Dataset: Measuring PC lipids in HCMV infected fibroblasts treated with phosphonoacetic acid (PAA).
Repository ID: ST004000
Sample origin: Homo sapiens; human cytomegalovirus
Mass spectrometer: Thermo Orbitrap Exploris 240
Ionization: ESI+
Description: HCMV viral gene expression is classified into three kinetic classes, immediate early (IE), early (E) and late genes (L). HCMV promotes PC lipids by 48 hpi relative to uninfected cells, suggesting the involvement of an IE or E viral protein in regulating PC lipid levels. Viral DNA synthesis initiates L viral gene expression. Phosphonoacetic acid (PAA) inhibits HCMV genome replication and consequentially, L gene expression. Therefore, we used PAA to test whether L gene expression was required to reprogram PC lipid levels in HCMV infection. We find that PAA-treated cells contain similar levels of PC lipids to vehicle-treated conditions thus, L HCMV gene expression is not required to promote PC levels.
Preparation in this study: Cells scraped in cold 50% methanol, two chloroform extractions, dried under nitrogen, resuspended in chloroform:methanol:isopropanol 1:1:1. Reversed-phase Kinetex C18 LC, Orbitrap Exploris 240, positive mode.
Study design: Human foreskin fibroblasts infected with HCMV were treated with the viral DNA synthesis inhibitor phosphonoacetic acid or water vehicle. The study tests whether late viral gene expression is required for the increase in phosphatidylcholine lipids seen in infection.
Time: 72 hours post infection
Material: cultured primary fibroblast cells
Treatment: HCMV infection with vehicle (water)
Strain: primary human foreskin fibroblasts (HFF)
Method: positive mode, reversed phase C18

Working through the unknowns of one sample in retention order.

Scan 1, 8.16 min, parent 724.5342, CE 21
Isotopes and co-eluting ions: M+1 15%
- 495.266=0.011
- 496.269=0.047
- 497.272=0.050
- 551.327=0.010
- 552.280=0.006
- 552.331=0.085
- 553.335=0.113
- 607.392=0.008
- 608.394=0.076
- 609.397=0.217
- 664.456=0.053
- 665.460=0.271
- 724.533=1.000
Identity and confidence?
Precursor loses C3H9N to 665.460. Ranked ion formulas (unconfirmed): C39H75NNaO9+, score 0.15. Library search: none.

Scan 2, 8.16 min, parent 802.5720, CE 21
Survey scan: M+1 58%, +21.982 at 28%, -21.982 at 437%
- 120.966=0.056
- 139.123=0.058
- 140.143=0.249 C9H18N+
- 164.008=0.155 C2H8NNaO4P+
- 184.073=1.000
- 185.077=0.064
- 186.078=0.033
- 413.267=0.068
- 493.270=0.049 C25H43NaO6P+
- 639.572=0.044 C43H75O3+ (C2H7NNaO4P lost)
- 661.551=0.132 C43H74NaO3+ (C2H8NO4P lost)
- 759.529=0.361 C43H77NaO7P+ (C2H5N lost)
Which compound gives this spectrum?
Tentative composition C45H82NNaO7P+. This ion alone may not settle the call.

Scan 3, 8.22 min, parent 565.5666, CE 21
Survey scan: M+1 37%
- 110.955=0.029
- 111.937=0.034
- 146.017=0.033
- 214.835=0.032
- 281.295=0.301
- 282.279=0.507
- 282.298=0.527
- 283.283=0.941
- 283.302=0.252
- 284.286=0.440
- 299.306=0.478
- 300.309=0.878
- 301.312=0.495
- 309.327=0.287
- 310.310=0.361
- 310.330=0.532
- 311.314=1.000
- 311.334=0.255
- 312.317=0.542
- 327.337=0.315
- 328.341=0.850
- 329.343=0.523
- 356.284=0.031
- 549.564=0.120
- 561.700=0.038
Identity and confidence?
The ion is C36H73N2O2+. Some main peaks are unassigned, so the spectrum may be mixed.

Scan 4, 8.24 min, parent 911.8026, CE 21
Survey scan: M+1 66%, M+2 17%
- 102.128=0.341 C6H16N+
- 252.268=0.065 C17H34N+
- 264.269=1.000 C18H34N+
- 265.272=0.032
- 282.279=0.074 C18H36NO+
- 600.608=0.052 C41H78NO+
- 612.607=0.250
- 614.624=0.040
- 630.618=0.632 C42H80NO2+
- 631.622=0.034
- 648.629=0.058 C42H82NO3+
- 775.540=0.052
- 792.671=0.982
- 793.673=0.079
- 810.682=0.812 C48H92NO8+ (C6H15N lost)
- 810.781=0.022
- 811.688=0.055
- 911.804=0.097 precursor
Which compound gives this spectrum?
Ion C54H107N2O8+, likely [M+NH4]+ of C54H103NO8; structure open.

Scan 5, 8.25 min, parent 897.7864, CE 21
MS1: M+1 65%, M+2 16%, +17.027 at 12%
- 95.098=0.028
- 252.268=0.071 C17H34N+
- 264.268=0.966 C18H34N+
- 282.279=0.098 C18H36NO+
- 358.984=0.031
- 378.796=0.029
- 584.896=0.031
- 600.605=0.066
- 612.608=0.279
- 614.624=0.082 C42H80NO+
- 630.617=0.641 C42H80NO2+
- 648.628=0.117 C42H82NO3+
- 693.431=0.034
- 712.631=0.061
- 792.671=1.000
- 793.671=0.078
- 810.681=0.913 C48H92NO8+ (C5H13N lost)
- 811.685=0.057
- 812.602=0.038
- 897.786=0.204 precursor
Identity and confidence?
Tentative composition C53H105N2O8+.

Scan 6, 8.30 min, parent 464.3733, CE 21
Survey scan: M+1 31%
- 74.096=1.000 C4H12N+
- 391.284=0.029
- 464.373=0.072 precursor
Annotation?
Tentative composition C28H50NO4+.

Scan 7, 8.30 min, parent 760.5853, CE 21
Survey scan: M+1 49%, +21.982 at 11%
- 184.073=1.000 C5H15NO4P+
- 760.583=0.733 precursor
Annotation?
Ion C42H83NO8P+, likely [M+H]+ of C42H82NO8P; structure open. Class: Glycerophospholipids.

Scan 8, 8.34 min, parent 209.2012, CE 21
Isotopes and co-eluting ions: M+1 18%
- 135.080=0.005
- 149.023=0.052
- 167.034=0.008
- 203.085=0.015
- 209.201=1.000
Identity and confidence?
Tentative composition C13H25N2+. May be an in-source fragment.

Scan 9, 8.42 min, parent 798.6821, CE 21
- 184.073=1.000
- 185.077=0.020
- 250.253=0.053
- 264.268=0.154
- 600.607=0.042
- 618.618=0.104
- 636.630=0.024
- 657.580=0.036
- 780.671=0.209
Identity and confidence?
No confident formula. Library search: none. The spectrum may be mixed.

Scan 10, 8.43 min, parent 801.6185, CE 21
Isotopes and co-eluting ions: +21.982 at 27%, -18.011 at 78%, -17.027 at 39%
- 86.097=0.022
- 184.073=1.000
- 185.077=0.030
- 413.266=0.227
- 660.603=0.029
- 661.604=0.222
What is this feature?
The ion is C45H87NO8P+. Class: Glycerophospholipids. What was isolated is the M+1 isotope of that ion.

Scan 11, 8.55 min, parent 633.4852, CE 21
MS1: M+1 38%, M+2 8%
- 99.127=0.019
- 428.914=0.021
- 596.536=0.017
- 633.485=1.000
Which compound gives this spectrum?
The ion is C37H70KO5+. This ion alone may not settle the call.

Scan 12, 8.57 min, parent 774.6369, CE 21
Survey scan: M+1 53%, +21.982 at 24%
- 184.073=1.000 C5H15NO4P+
- 774.638=0.775 precursor
Annotation?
[M+H]+ of PC O-36:1, C44H88NO7P. This scan alone may not settle the call.

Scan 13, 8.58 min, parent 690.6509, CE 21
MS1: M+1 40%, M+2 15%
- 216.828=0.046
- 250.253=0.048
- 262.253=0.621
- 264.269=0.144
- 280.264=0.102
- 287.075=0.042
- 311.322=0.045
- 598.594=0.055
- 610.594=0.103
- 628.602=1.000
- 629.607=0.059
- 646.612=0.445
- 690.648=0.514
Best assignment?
Ranked ion formulas (unconfirmed): C43H84N3O3+, score 0.53. The first would be C43H83N3O3 as [M+H]+. Under C43H84N3O3+: fragments: 646.612 C42H80NO3+, 628.602 C42H78NO2+, 610.594 C42H76NO+, 280.264 C18H34NO+, 264.269 C18H34N+, 262.253 C18H32N+, 250.253 C17H32N+. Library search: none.

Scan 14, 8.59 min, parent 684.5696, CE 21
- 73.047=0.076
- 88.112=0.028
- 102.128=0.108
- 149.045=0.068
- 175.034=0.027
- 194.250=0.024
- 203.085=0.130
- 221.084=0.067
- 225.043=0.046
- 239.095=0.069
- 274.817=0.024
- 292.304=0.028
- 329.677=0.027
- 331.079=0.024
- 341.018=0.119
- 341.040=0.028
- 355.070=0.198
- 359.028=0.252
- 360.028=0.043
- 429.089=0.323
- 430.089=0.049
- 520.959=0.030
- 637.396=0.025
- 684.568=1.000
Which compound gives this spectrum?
The ion is C42H79KNO3+. This ion alone may not settle the call. The spectrum may be mixed.

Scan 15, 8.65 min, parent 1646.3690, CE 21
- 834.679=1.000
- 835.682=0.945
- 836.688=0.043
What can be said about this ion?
Tentative composition C96H186N2NaO16+. This ion alone may not settle the call. Some main peaks are unassigned, so the spectrum may be mixed.

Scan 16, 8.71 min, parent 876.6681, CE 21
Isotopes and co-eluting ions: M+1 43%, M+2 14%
- 94.967=0.009
- 184.073=0.088 C5H15NO4P+
- 214.217=0.025 C13H28NO+
- 294.817=0.010
- 394.066=0.011
- 689.637=0.015
- 690.649=0.025
- 691.650=0.078
- 693.574=0.016
- 705.921=0.011
- 848.711=0.012
- 872.419=0.012
- 876.669=1.000 precursor
Identity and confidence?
Ion C48H95NO10P+, likely [M+H]+ of C48H94NO10P; structure open. Class: Glycerophospholipids.
